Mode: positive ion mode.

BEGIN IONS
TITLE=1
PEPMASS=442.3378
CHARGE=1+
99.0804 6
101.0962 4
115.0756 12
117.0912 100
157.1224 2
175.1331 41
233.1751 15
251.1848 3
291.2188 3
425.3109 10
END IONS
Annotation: [M+NH4]+ of C21H44O8, probably PPG (7), CC(O)COC(C)COC(C)COC(C)COC(C)COC(C)COC(C)CO. Class: Organooxygen compounds. Estimated probability 0.76. Retention 7.2 min.
Chance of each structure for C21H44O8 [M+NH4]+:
  PPG (7), CC(O)COC(C)COC(C)COC(C)COC(C)COC(C)COC(C)CO, p=0.76
  CC(O)COCC(C)OCC(C)OCC(C)OCC(C)OCC(C)OCC(C)O, p=0.04
  not listed, p=0.20
Peaks:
  99.0804 = C6H11O+
  115.0756 = C6H11O2+
  117.0912 = C6H13O2+
  175.1331 = C9H19O3+
  233.1751 = C12H25O4+
  425.3109 = C21H45O8+ (NH3 lost)

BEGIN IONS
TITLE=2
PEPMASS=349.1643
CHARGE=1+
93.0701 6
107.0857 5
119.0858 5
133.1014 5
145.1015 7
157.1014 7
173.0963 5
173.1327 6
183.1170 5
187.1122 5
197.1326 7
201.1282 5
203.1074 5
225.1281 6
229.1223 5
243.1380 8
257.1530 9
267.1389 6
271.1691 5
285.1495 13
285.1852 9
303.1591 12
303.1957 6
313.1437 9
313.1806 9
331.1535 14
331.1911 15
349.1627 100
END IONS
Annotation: Precursor loses H2O to 331.1535, 2 H2O to 313.1437, CH2O2 to 303.1591, C6H8O6 to 173.1327. Small ions: 173.1327 C13H17+, 157.1014 C12H13+, 145.1015 C11H13+, 133.1014 C10H13+, 119.0858 C9H11+, 107.0857 C8H11+, 93.0701 C7H9+. Formula: undetermined. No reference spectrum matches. Retention 7.2 min.

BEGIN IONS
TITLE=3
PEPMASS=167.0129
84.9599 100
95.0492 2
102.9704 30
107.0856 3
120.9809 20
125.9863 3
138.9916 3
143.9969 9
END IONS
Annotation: Likely inorganic or metal-containing ion. Estimated probability 0.80. Retention 7.3 min.

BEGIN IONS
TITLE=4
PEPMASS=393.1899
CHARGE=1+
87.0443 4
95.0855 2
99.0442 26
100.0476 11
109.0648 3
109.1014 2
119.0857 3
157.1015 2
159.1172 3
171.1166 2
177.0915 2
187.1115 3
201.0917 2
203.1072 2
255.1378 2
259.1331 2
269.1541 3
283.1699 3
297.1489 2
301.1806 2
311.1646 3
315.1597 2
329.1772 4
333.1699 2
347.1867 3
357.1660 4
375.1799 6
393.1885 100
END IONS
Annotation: Precursor loses H2O to 375.1799. Small ions: 171.1166 C13H15+, 159.1172 C12H15+, 157.1015 C12H13+, 119.0857 C9H11+, 109.1014 C8H13+, 109.0648 C7H9O+, 99.0442 C5H7O2+, 95.0855 C7H11+, 87.0443 C4H7O2+. Formula: undetermined. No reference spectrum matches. Retention 7.3 min.

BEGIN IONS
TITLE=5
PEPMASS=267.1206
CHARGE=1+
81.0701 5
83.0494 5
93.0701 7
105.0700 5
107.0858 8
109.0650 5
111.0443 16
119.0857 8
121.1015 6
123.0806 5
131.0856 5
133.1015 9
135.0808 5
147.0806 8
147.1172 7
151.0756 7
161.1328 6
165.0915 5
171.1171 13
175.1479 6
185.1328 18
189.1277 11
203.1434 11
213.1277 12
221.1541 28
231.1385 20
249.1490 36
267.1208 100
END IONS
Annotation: Ion formula probably C12H20NaO5+. Another ion of the same compound would help confirm this. Much of the strong signal is not assigned to this ion. Retention 7.4 min.

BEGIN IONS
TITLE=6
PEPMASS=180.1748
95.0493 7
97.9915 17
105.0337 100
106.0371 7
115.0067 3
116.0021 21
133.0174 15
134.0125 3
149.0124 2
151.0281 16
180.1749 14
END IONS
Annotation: Composition C12H22N+; not identified further. A better scan would help confirm this. Much of the strong signal is not assigned to this ion. Retention 7.4 min.

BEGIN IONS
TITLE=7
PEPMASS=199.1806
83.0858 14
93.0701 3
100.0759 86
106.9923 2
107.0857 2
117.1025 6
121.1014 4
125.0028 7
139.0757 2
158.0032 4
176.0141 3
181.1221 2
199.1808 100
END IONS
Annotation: Likely formula C11H22N2O ([M+H]+, ion C11H23N2O+). Estimated probability 0.76. Retention 7.6 min.
Peaks:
  83.0858 = C6H11+
  100.0759 = C5H10NO+ (C6H13N lost)
  117.1025 = C5H13N2O+ (C6H10 lost)
  121.1014 = C9H13+ (C2H10N2O lost)
  199.1808 = C11H23N2O+ (precursor)

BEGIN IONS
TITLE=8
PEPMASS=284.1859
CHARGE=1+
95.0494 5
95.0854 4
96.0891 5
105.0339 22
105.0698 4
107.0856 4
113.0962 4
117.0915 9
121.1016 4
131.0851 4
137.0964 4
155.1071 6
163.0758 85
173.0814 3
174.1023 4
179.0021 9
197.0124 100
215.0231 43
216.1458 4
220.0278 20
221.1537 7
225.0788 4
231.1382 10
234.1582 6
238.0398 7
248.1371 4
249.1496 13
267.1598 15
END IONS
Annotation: Likely formula C15H22O4 ([M+NH4]+, ion C15H26NO4+). Much of the strong signal is not assigned to this ion. Retention 7.6 min.

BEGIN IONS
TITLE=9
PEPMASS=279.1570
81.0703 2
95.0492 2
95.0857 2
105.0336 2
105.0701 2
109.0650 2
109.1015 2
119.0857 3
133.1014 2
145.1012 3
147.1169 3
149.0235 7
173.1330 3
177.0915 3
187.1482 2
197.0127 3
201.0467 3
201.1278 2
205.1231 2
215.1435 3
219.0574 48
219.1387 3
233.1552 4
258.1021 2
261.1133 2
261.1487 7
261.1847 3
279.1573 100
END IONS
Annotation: Ion formula probably C14H24NaO4+. Another ion of the same compound would help confirm this. Retention 7.6 min.

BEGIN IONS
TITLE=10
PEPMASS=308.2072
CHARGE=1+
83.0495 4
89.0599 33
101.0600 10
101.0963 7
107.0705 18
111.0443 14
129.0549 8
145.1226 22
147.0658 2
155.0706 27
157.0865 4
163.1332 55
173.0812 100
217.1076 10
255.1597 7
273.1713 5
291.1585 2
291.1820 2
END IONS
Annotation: Composition C14H30NO6+; not identified further. Estimated probability 1.00. Retention 7.7 min.
Peaks:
  89.0599 = C4H9O2+
  101.0600 = C5H9O2+
  101.0963 = C6H13O+
  107.0705 = C4H11O3+
  111.0443 = C6H7O2+
  129.0549 = C6H9O3+
  145.1226 = C8H17O2+
  155.0706 = C8H11O3+
  157.0865 = C8H13O3+
  163.1332 = C8H19O3+
  255.1597 = C14H23O4+ (2 H2O + NH3 lost)

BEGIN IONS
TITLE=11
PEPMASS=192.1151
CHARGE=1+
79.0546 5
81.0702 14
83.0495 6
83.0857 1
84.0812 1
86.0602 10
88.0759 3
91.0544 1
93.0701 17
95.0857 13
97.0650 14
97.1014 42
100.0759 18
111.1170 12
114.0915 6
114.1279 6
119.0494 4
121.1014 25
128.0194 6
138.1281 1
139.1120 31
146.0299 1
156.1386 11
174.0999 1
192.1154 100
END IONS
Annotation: Likely formula C9H18ClNO ([M+H]+, ion C9H19ClNO+). Estimated probability 0.78. Retention 7.7 min.
Chance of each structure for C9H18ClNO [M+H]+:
  9-chlorononanamide, NC(=O)CCCCCCCCCl, p=0.44
  not listed, p=0.56
Peaks:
  79.0546 = C6H7+
  81.0702 = C6H9+
  83.0495 = C5H7O+
  86.0602 = C4H8NO+
  88.0759 = C4H10NO+
  93.0701 = C7H9+ (C2H10ClNO lost)
  95.0857 = C7H11+ (C2H8ClNO lost)
  97.0650 = C6H9O+ (C3H10ClN lost)
  97.1014 = C7H13+ (C2H6ClNO lost)
  100.0759 = C5H10NO+ (C4H9Cl lost)
  111.1170 = C8H15+ (CH4ClNO lost)
  114.0915 = C6H12NO+ (C3H7Cl lost)
  114.1279 = C7H16N+ (C2H3ClO lost)
  156.1386 = C9H18NO+ (HCl lost)
  192.1154 = C9H19ClNO+ (precursor)

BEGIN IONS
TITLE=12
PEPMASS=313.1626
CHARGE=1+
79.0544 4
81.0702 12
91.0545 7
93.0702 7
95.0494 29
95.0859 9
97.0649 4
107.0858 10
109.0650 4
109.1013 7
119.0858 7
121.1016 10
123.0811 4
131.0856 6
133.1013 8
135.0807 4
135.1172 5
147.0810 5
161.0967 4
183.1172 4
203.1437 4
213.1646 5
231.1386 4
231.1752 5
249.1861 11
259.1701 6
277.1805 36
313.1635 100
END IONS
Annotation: Ion formula probably C14H26NaO6+. Another ion of the same compound would help confirm this. Estimated probability 0.58. Retention 7.7 min.
Peaks:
  79.0544 = C6H7+
  81.0702 = C6H9+
  91.0545 = C7H7+
  93.0702 = C7H9+
  95.0494 = C6H7O+
  95.0859 = C7H11+
  97.0649 = C6H9O+
  107.0858 = C8H11+
  109.0650 = C7H9O+
  109.1013 = C8H13+
  119.0858 = C9H11+
  121.1016 = C9H13+
  123.0811 = C8H11O+
  131.0856 = C10H11+
  133.1013 = C10H13+
  135.0807 = C9H11O+
  135.1172 = C10H15+
  147.0810 = C10H11O+
  161.0967 = C11H13O+
  313.1635 = C14H26NaO6+ (precursor)

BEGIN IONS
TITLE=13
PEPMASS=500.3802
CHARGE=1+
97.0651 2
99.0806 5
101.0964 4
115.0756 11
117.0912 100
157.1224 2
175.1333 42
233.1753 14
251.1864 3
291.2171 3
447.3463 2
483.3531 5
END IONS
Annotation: [M+NH4]+ of C24H50O9, probably PPG (8), CC(O)COC(C)COC(C)COC(C)COC(C)COC(C)COC(C)COC(C)CO. Class: Organooxygen compounds. Estimated probability 0.77. Retention 7.8 min.
Chance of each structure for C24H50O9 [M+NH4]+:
  PPG (8), CC(O)COC(C)COC(C)COC(C)COC(C)COC(C)COC(C)COC(C)CO, p=0.77
  OCCCOCCCOCCCOCCCOCCCOCCCOCCCOCCCO, p=0.05
  CC(O)COC(C)COC(C)COC(C)COCC(C)OCC(C)OCC(C)OCC(C)O, p=0.04
  not listed, p=0.14
Peaks:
  99.0806 = C6H11O+
  115.0756 = C6H11O2+
  117.0912 = C6H13O2+
  175.1333 = C9H19O3+
  233.1753 = C12H25O4+
  483.3531 = C24H51O9+ (NH3 lost)

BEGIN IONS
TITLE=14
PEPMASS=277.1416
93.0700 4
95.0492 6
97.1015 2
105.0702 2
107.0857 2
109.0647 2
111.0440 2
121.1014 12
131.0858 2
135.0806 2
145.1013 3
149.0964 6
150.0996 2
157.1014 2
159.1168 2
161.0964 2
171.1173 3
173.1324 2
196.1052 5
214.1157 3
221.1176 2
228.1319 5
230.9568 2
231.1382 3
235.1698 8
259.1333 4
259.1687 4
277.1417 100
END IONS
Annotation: Likely formula C14H22O4 ([M+Na]+, ion C14H22NaO4+). A better scan would help confirm this. Estimated probability 0.73. Retention 7.9 min.
Peaks:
  93.0700 = C7H9+
  95.0492 = C6H7O+
  97.1015 = C7H13+
  105.0702 = C8H9+
  107.0857 = C8H11+
  109.0647 = C7H9O+
  111.0440 = C6H7O2+
  121.1014 = C9H13+
  131.0858 = C10H11+
  135.0806 = C9H11O+
  145.1013 = C11H13+
  149.0964 = C10H13O+
  157.1014 = C12H13+
  159.1168 = C12H15+
  161.0964 = C11H13O+
  171.1173 = C13H15+
  173.1324 = C13H17+
  221.1176 = C13H17O3+ (CH5NaO lost)
  277.1417 = C14H22NaO4+ (precursor)

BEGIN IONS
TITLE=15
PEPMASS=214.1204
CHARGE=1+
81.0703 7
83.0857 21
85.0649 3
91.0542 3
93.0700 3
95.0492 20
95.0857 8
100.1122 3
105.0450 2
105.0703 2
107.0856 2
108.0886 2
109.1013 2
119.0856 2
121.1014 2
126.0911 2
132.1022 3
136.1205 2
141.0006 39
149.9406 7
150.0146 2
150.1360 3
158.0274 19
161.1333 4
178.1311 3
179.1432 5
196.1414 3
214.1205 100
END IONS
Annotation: Composition C12H17NNaO+; not identified further. Another ion of the same compound would help confirm this. Retention 7.9 min.

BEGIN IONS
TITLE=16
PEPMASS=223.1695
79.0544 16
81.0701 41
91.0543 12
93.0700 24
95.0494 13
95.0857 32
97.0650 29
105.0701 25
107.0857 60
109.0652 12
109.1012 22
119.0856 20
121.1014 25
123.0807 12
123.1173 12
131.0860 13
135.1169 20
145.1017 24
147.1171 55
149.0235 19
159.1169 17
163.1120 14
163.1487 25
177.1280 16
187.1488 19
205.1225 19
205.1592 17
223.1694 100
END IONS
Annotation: Tentatively the lipid FA 14:2;O (C14H24O3, [M+H-H2O]+). Estimated probability 0.55. Retention 7.9 min.
Peaks:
  79.0544 = C6H7+
  81.0701 = C6H9+
  91.0543 = C7H7+
  93.0700 = C7H9+
  95.0494 = C6H7O+
  95.0857 = C7H11+
  97.0650 = C6H9O+
  105.0701 = C8H9+
  107.0857 = C8H11+
  109.0652 = C7H9O+
  109.1012 = C8H13+
  119.0856 = C9H11+
  121.1014 = C9H13+
  123.0807 = C8H11O+
  123.1173 = C9H15+
  135.1169 = C10H15+ (C4H8O2 lost)
  145.1017 = C11H13+ (C3H10O2 lost)
  147.1171 = C11H15+ (C3H8O2 lost)
  159.1169 = C12H15+ (C2H8O2 lost)
  163.1120 = C11H15O+ (C3H8O lost)
  163.1487 = C12H19+ (C2H4O2 lost)
  177.1280 = C12H17O+ (C2H6O lost)
  187.1488 = C14H19+ (2 H2O lost)
  205.1592 = C14H21O+ (H2O lost)
  223.1694 = C14H23O2+ (precursor)

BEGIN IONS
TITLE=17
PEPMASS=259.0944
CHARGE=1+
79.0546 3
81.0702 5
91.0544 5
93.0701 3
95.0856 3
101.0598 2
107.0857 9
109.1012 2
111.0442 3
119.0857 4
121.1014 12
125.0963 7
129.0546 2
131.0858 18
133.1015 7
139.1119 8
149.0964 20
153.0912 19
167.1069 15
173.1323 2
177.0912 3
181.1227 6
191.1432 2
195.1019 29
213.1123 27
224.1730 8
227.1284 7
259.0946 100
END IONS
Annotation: Likely formula C13H16O4 ([M+Na]+, ion C13H16NaO4+). A better scan would help confirm this. Estimated probability 0.73. Retention 7.9 min.
Peaks:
  79.0546 = C6H7+
  81.0702 = C6H9+
  91.0544 = C7H7+
  93.0701 = C7H9+
  95.0856 = C7H11+
  101.0598 = C5H9O2+
  107.0857 = C8H11+
  109.1012 = C8H13+
  111.0442 = C6H7O2+
  119.0857 = C9H11+
  121.1014 = C9H13+
  125.0963 = C8H13O+
  129.0546 = C6H9O3+
  131.0858 = C10H11+
  133.1015 = C10H13+
  139.1119 = C9H15O+
  149.0964 = C10H13O+
  153.0912 = C9H13O2+
  167.1069 = C10H15O2+ (C3HNaO2 lost)
  177.0912 = C11H13O2+ (C2H3NaO2 lost)
  195.1019 = C11H15O3+ (C2HNaO lost)
  259.0946 = C13H16NaO4+ (precursor)

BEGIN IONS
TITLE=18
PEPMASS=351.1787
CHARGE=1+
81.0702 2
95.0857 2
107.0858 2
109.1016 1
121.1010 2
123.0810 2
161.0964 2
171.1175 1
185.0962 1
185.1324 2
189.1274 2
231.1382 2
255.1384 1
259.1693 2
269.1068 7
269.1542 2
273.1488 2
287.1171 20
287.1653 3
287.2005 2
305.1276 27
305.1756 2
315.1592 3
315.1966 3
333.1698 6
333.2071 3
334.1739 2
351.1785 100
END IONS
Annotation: Ion formula probably C17H28NaO6+. Another ion of the same compound would help confirm this. Retention 7.9 min.

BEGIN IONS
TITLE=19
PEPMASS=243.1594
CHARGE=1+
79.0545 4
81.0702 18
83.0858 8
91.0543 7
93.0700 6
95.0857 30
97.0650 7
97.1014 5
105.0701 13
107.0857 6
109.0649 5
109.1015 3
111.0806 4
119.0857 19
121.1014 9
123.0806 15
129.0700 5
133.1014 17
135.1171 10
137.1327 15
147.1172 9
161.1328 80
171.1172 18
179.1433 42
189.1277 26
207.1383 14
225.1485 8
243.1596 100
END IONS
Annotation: Likely formula C13H22O4 ([M+H]+, ion C13H23O4+). Class: Fatty Acyls. Estimated probability 0.97. Retention 7.9 min.
Peaks:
  79.0545 = C6H7+
  81.0702 = C6H9+
  83.0858 = C6H11+
  91.0543 = C7H7+
  93.0700 = C7H9+
  95.0857 = C7H11+
  97.0650 = C6H9O+
  97.1014 = C7H13+
  105.0701 = C8H9+
  107.0857 = C8H11+
  109.0649 = C7H9O+
  111.0806 = C7H11O+
  119.0857 = C9H11+
  121.1014 = C9H13+
  123.0806 = C8H11O+
  129.0700 = C10H9+
  133.1014 = C10H13+
  135.1171 = C10H15+
  137.1327 = C10H17+
  147.1172 = C11H15+ (C2H8O4 lost)
  161.1328 = C12H17+ (CH6O4 lost)
  171.1172 = C13H15+ (H8O4 lost)
  179.1433 = C12H19O+ (CH2O2 + H2O lost)
  189.1277 = C13H17O+ (3 H2O lost)
  207.1383 = C13H19O2+ (2 H2O lost)
  225.1485 = C13H21O3+ (H2O lost)
  243.1596 = C13H23O4+ (precursor)

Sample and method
Source given for the study: environmental samples
Acquired on: Q Exactive
Material: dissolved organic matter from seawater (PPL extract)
Extract: solid phase extraction (PPL), methanol
Method: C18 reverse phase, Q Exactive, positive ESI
Title: Lab ETNP 2017 and 2018
